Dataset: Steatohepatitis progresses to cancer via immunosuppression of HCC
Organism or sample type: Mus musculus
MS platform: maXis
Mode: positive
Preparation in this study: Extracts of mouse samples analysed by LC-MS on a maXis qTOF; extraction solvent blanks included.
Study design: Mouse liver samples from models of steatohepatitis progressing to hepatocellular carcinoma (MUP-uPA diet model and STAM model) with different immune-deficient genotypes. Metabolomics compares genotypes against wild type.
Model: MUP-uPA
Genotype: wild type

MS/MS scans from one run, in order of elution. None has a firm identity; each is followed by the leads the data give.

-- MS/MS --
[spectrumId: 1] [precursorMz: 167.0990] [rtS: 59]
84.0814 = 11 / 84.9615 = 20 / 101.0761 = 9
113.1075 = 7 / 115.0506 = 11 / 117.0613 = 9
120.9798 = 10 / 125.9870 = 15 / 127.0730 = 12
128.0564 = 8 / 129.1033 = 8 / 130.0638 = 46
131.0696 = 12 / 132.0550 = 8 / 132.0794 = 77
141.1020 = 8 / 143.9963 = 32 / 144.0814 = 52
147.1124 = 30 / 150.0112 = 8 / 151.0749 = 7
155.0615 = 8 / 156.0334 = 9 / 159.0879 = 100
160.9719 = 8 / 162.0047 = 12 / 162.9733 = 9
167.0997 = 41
Unknown.

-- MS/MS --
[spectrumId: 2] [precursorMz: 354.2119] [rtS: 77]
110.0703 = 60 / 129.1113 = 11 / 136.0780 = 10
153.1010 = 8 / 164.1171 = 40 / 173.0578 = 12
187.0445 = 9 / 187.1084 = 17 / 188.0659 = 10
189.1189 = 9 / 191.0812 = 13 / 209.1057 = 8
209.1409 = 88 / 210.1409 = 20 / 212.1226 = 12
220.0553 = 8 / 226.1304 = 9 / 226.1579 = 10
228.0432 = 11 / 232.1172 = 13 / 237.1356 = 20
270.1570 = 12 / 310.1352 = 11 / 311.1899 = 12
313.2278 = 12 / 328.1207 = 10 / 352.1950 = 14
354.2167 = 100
Unassigned.

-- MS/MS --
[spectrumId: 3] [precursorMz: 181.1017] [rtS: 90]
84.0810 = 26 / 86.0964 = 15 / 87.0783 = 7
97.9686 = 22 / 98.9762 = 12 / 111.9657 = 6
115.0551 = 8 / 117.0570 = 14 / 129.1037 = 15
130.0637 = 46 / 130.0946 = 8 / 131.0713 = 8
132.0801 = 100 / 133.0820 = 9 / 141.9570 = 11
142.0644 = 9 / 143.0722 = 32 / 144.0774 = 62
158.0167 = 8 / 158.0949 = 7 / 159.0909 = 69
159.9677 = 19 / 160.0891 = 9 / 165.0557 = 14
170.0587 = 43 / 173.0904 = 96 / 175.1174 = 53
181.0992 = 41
Low-mass fragments fit 86.0964 C5H12N+. Often a marker: 86.0964 (leucine or isoleucine immonium); isomers are possible.

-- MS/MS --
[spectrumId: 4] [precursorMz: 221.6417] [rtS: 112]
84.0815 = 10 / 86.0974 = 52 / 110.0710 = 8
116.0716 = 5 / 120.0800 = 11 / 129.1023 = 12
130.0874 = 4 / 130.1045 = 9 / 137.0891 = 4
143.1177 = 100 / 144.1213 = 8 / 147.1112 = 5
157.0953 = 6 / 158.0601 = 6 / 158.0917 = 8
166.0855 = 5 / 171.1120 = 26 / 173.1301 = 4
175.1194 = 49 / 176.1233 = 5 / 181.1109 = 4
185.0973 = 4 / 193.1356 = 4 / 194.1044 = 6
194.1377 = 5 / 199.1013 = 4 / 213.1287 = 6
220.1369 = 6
Unknown.

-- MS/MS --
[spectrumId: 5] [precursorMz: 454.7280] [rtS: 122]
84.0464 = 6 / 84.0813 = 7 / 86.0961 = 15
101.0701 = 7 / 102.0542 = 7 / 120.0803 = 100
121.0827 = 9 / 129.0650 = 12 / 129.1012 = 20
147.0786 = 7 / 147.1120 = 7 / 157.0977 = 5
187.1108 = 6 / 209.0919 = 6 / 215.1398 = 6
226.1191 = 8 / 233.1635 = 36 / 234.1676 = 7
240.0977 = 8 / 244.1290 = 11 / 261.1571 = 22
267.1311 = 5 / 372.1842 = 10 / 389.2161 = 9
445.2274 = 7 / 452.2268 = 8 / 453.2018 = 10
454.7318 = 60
Low-mass fragments fit 120.0803 C8H10N+, 102.0542 C4H8NO2+, 101.0701 C4H9N2O+, 86.0961 C5H12N+, 84.0813 C5H10N+. Often a marker: 120.0803 (phenylalanine immonium), 86.0961 (leucine or isoleucine immonium); isomers are possible.

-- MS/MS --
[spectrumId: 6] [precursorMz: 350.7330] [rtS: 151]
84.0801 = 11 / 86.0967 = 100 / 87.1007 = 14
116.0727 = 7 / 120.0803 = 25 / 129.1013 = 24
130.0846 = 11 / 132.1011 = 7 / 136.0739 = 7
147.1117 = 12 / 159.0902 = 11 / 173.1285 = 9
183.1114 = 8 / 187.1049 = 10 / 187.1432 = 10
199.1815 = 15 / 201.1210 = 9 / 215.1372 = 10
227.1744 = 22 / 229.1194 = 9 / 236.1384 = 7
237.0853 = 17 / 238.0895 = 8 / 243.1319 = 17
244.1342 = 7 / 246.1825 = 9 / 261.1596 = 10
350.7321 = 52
Low-mass fragments fit 120.0803 C8H10N+, 86.0967 C5H12N+, 84.0801 C5H10N+. Often a marker: 120.0803 (phenylalanine immonium), 86.0967 (leucine or isoleucine immonium); isomers are possible.

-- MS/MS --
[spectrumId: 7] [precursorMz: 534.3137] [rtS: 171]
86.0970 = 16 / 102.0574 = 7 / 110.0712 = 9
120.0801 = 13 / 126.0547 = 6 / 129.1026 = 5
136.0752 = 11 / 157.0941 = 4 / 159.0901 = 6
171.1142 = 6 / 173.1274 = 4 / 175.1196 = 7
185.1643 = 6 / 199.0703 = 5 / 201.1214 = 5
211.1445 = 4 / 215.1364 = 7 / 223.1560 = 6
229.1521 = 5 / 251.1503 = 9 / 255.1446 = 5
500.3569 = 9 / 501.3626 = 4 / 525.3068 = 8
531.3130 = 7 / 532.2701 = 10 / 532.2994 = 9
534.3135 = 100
Low-mass fragments fit 120.0801 C8H10N+, 86.0970 C5H12N+. Often a marker: 120.0801 (phenylalanine immonium), 86.0970 (leucine or isoleucine immonium); isomers are possible.

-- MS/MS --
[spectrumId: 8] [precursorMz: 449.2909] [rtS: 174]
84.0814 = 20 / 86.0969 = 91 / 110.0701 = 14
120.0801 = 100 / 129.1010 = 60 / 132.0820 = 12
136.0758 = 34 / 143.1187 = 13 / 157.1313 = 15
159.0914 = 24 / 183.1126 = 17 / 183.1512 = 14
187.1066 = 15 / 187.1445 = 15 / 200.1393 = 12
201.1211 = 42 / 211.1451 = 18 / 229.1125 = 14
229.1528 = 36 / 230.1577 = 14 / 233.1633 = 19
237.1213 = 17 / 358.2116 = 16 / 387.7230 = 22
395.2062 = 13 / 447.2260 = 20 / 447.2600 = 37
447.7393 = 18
Low-mass fragments fit 143.1187 C7H15N2O+, 120.0801 C8H10N+, 86.0969 C5H12N+, 84.0814 C5H10N+. Often a marker: 120.0801 (phenylalanine immonium), 86.0969 (leucine or isoleucine immonium), 84.0814 (lysine or pipecolate immonium); isomers are possible.

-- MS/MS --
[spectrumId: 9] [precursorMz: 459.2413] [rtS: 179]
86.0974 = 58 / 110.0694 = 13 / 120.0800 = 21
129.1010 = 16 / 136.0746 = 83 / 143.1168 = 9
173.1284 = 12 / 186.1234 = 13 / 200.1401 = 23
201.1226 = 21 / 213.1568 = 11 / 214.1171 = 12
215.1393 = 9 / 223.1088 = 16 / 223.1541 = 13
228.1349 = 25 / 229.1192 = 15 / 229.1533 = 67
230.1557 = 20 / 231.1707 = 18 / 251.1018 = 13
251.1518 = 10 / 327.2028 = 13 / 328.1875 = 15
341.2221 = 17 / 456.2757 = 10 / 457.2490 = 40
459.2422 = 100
Low-mass fragments fit 86.0974 C5H12N+. Often a marker: 86.0974 (leucine or isoleucine immonium); isomers are possible.

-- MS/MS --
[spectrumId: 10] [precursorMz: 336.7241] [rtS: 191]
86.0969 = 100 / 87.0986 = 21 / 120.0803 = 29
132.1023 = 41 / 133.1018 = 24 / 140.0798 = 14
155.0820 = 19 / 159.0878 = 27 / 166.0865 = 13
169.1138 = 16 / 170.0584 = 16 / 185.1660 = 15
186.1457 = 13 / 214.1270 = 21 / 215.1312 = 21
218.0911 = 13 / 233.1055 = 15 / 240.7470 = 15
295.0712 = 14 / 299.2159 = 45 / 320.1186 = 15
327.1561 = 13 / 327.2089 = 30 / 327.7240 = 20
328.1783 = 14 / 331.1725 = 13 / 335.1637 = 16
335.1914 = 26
Low-mass fragments fit 133.1018 C10H13+, 132.1023 C6H14NO2+, 120.0803 C8H10N+, 86.0969 C5H12N+. Often a marker: 120.0803 (phenylalanine immonium), 86.0969 (leucine or isoleucine immonium); isomers are possible.

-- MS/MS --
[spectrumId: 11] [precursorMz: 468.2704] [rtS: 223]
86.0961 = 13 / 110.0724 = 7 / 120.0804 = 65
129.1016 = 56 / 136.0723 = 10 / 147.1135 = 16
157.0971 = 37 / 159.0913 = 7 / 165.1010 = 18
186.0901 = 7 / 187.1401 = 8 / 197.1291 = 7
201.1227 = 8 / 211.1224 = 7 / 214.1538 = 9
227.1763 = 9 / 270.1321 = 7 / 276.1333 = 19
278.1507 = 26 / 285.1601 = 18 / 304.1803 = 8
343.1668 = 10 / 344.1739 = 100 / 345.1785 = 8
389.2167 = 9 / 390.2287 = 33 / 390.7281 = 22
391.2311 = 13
Low-mass fragments fit 120.0804 C8H10N+, 86.0961 C5H12N+. Often a marker: 120.0804 (phenylalanine immonium); isomers are possible.

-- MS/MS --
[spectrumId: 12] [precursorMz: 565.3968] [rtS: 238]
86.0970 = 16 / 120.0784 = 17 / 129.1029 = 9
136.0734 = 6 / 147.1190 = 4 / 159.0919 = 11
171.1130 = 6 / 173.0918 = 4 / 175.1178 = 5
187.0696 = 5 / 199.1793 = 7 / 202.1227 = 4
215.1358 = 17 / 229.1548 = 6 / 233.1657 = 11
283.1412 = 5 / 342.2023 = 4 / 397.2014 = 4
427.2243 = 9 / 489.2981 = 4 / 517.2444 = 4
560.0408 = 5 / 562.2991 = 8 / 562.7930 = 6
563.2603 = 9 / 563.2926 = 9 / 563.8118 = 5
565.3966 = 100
Low-mass fragments fit 129.1029 C6H13N2O+, 86.0970 C5H12N+. Often a marker: 86.0970 (leucine or isoleucine immonium); isomers are possible.

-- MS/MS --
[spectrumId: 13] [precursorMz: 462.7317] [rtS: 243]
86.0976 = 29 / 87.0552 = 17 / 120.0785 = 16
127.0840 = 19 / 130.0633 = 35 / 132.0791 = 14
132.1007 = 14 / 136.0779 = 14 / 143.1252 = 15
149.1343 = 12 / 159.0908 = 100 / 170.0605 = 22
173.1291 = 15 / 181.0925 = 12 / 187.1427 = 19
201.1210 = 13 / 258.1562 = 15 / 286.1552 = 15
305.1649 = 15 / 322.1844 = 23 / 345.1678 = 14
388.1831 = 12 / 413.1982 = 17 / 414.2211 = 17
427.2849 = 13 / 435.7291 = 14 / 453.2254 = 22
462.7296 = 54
Low-mass fragments fit 87.0552 C3H7N2O+.

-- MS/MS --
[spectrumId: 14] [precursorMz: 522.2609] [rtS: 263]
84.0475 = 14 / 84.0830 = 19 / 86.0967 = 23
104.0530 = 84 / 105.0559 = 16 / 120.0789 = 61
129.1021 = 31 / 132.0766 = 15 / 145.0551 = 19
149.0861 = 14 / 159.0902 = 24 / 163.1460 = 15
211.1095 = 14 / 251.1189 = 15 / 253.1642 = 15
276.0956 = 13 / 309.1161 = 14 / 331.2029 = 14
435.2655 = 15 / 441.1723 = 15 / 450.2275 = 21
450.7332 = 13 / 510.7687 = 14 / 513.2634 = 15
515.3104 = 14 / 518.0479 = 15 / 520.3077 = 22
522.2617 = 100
Best ion formula, uncertain: C29H41KNO5+. This ion alone may not settle the call.

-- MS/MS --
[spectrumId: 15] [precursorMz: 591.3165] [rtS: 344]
149.1312 = 5 "C11H17+" / 180.1023 = 100 "C10H14NO2+" / 185.1673 = 6
227.1804 = 5 "C17H23+" / 233.1578 = 5 / 257.1352 = 4
301.1544 = 62 "C17H21N2O3+" / 302.1612 = 13 / 303.1720 = 36 "C22H23O+"
311.1287 = 4 / 344.1726 = 12 "C22H22N3O+" / 395.2242 = 12
413.2281 = 5 / 414.2361 = 6 "C23H32N3O4+ (C10H11NO2 lost)" / 431.2485 = 7
432.2467 = 7 "C23H34N3O5+ (C10H9NO lost)" / 464.1932 = 4 / 466.2357 = 11
468.2465 = 10 "C26H34N3O5+ (C7H9NO lost)" / 493.1871 = 6 / 511.2122 = 34
529.2065 = 14 / 530.2169 = 5 / 547.2114 = 5
589.2922 = 12 / 589.3522 = 6 / 589.7490 = 5
591.3225 = 22
Best ion formula, uncertain: C33H43N4O6+. Likely class: Tetrapyrroles and derivatives.

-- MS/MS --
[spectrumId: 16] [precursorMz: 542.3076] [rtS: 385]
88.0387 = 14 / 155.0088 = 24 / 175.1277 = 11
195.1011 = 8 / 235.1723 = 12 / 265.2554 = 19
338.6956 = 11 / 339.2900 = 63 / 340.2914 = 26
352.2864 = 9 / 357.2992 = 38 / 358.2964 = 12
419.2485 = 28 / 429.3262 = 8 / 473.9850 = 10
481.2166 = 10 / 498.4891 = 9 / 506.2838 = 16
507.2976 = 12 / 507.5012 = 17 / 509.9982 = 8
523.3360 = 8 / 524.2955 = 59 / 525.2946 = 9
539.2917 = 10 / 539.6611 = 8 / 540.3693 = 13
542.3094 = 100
Best ion formula, uncertain: C24H49NO10P+.

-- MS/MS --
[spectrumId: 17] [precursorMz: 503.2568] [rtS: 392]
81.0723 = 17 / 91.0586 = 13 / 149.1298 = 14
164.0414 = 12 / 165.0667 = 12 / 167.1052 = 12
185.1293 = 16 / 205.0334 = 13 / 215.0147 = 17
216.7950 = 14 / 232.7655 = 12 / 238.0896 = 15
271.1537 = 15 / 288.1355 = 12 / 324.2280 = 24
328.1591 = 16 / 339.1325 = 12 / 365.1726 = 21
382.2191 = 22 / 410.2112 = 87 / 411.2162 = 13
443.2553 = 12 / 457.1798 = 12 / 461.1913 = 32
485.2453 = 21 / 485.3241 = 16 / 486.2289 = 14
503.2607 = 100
Losses from the precursor: NH3 to 486.2289, H2O to 485.2453.

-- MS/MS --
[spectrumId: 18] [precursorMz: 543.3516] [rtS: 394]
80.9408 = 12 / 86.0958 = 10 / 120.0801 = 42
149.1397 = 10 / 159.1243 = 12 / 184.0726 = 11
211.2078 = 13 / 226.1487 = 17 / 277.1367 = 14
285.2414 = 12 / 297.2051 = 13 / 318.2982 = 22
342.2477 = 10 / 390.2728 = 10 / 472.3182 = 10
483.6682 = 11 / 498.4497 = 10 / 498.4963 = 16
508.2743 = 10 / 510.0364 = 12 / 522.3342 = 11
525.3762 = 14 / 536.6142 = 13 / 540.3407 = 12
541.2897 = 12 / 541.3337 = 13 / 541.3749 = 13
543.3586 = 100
Low-mass fragments fit 149.1397 C5H17N4O+, 120.0801 C8H10N+, 86.0958 C5H12N+. Often a marker: 120.0801 (phenylalanine immonium); isomers are possible.

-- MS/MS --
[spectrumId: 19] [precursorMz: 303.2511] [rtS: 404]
75.0461 = 9 / 85.0996 = 15 "C6H13+" / 95.0824 = 10
109.1012 = 13 "C8H13+ (C9H22O4 lost)" / 111.1156 = 9 "C8H15+ (C9H20O4 lost)" / 113.1320 = 10 "C8H17+ (C9H18O4 lost)"
133.0990 = 18 / 135.1143 = 9 / 197.0410 = 9
200.0589 = 14 / 211.2056 = 100 "C14H27O+ (C3H8O3 lost)" / 212.1233 = 11
212.2094 = 12 / 215.1417 = 11 / 233.1582 = 13
235.0363 = 11 / 263.1342 = 10 / 265.1196 = 12
270.1459 = 31 / 275.0121 = 10 / 279.1267 = 10
279.1500 = 12 / 281.1104 = 16 / 283.2870 = 12
285.2406 = 53 "C17H33O3+ (H2O lost)" / 286.2480 = 16 / 294.1678 = 12
300.2535 = 10
A weak lead: MG 14:0, C17H34O4, [M+H]+.
